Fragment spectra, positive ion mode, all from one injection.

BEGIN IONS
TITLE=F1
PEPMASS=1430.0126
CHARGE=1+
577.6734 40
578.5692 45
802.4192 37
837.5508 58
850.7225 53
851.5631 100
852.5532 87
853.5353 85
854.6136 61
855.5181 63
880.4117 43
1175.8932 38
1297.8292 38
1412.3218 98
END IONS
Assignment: Tentative composition C79H147O17P2+. Another ion of the same compound would help confirm this. Retention time: 25.8 min.

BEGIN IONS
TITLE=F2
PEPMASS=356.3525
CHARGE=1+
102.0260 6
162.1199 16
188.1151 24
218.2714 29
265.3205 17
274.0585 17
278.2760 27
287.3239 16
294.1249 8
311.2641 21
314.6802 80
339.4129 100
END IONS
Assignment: The ion is C22H46NO2+. Some main peaks are unassigned, so the spectrum may be mixed. Retention time: 25.9 min.

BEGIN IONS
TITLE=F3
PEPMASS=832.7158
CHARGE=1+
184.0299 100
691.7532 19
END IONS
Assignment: Tentative composition C48H99NO7P+. This scan alone may not settle the call. Retention time: 25.9 min.

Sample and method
Organism: Homo sapiens
Instrument: LTQ Orbitrap Velos
Preparation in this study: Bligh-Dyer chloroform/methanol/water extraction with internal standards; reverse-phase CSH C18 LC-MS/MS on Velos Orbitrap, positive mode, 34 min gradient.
Strain: HEK293T
Time: 48 h
Material: cells
Treatment: viral protein orf9b plasmid
Title: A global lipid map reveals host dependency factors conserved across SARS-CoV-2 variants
